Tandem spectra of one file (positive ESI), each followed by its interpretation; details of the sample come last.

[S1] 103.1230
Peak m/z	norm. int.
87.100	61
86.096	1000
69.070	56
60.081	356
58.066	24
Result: [M+H]+ of C5H14N2; best candidate, uncertain: Cadaverine, NCCCCCN. Likely class: Organonitrogen compounds. Estimated probability 0.68. Eluted at 0.2 min.
Peak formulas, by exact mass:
  60.081 = C3H10N+ loss of C2H5N
  86.096 = C5H12N+ loss of NH3
Possible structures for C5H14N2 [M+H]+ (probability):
  Cadaverine, NCCCCCN (0.68)
  none of these (0.32)

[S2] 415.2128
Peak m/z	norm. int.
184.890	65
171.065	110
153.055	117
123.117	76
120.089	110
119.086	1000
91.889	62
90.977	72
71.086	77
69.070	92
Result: Best ion formula, uncertain: C24H31O6+. Estimated probability 0.84. Eluted at 6.7 min.
Peak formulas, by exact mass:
  69.070 = C5H9+
  71.086 = C5H11+
  119.086 = C9H11+
  123.117 = C9H15+
  153.055 = C8H9O3+
  171.065 = C8H11O4+
Possible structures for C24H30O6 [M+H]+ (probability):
  Austinoneol, C=C1C2(C)CC3=C(C)C4(C=CC(=O)OC4(C)C)CCC3(C)C1(C(=O)OC)C(=O)C2O (0.15)
  none of these (0.85)

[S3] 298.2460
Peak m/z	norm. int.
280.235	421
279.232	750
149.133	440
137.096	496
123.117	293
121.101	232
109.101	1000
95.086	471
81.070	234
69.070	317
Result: Ion formula C18H33O3+; adduct and structure open. What was isolated is the M+1 isotope of that ion. Estimated probability 0.93. Eluted at 5.4 min.

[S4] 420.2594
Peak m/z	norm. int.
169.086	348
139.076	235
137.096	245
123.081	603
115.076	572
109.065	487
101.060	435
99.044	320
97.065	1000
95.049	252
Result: C20H38NO8+; most likely C20H34O8 as [M+NH4]+. No structure assigned. Estimated probability 0.90. Eluted at 2.9 min.
Peak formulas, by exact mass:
  95.049 = C6H7O+
  97.065 = C6H9O+
  99.044 = C5H7O2+
  101.060 = C5H9O2+
  109.065 = C7H9O+
  115.076 = C6H11O2+
  137.096 = C9H13O+
  139.076 = C8H11O2+
  169.086 = C9H13O3+

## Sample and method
Organism: Mus musculus
MS platform: Q Exactive
This injection: treatment: mono-colonized with Klebsiella sp; material: feces
Project: Mono-Colonized GF Reporter Mice
